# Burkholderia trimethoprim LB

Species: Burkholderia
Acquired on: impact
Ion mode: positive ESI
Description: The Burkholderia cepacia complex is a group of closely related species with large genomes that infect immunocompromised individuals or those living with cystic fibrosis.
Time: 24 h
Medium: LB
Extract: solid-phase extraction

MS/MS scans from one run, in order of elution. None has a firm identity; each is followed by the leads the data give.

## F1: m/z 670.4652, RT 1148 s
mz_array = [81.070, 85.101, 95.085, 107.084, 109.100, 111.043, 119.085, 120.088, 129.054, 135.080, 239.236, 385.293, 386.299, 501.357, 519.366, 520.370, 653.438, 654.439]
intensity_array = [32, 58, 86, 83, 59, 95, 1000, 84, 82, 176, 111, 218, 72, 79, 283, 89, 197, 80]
ion = ["", "C6H13+", "C7H11+", "C8H11+", "C8H13+", "C6H7O2+", "C9H11+", "", "C6H9O3+", "C9H11O+", "C16H31O+", "C22H41O5+", "", "C31H49O5+", "C31H51O6+", "", "C40H61O7+ (loss of NH3)", ""]
Call: Ion formula probably C40H64NO7+.
Ranked candidates for C40H60O7 [M+NH4]+: 0.11 CCCCCCCCCCCCCCCC(=O)OCC(O)C1OC(c2ccc(C)c(C)c2)OC2COC(c3ccc(C)c(C)c3)OC21 (in silico); 0.03 CCCCCCCCCCCCCCCC(=O)OC(CO)C1OC(c2ccc(C)c(C)c2)OC2COC(c3ccc(C)c(C)c3)OC21 (in silico); 0.86 other

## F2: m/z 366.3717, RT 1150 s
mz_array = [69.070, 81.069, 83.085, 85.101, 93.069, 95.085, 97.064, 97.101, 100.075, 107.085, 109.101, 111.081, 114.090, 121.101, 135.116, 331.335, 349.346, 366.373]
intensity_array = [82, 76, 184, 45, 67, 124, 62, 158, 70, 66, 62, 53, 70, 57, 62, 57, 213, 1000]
ion = ["C5H9+", "C6H9+", "C6H11+", "C6H13+", "C7H9+", "C7H11+", "C6H9O+", "C7H13+", "C5H10NO+", "C8H11+", "C8H13+", "C7H11O+", "C6H12NO+", "C9H13+", "C10H15+", "C24H43+ (loss of H2O + NH3)", "C24H45O+ (loss of NH3)", "precursor"]
Call: C24H48NO+; most likely C24H47NO as [M+H]+. No structure assigned. Likely class: Fatty Acyls.

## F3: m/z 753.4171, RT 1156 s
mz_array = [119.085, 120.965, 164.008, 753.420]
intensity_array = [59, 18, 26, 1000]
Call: Likely siloxane background ion. A better scan would help confirm this.

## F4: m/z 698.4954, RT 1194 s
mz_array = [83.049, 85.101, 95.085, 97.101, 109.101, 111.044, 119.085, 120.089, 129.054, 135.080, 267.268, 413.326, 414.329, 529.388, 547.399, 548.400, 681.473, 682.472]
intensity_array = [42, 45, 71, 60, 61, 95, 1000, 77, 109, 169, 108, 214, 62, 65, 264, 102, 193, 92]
ion = ["C5H7O+", "C6H13+", "C7H11+", "C7H13+", "C8H13+", "C6H7O2+", "C9H11+", "", "C6H9O3+", "C9H11O+", "C18H35O+", "C24H45O5+", "", "C33H53O5+", "C33H55O6+", "", "C42H65O7+ (loss of NH3)", ""]
Call: Ion formula probably C42H68NO7+.
Ranked candidates for C42H64O7 [M+NH4]+: 0.33 CCCCCCCCCCCCCCCCCC(=O)OCC(O)C1OC(c2ccc(C)c(C)c2)OC2COC(c3ccc(C)c(C)c3)OC21; 0.67 other

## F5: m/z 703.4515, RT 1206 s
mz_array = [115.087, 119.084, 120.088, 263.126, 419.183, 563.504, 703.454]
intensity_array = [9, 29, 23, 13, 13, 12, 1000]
ion = ["", "C9H11+", "", "", "C24H28NaO5+", "", "precursor"]
Call: Ion formula probably C42H64NaO7+. A better scan would help confirm this.

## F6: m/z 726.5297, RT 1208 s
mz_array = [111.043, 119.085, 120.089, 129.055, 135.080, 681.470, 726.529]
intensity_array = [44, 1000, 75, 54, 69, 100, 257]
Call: Losses from the precursor: C2H7N to 681.470. Fragments with one fitting formula: 119.085 C9H11+. Formula: undetermined. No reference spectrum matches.
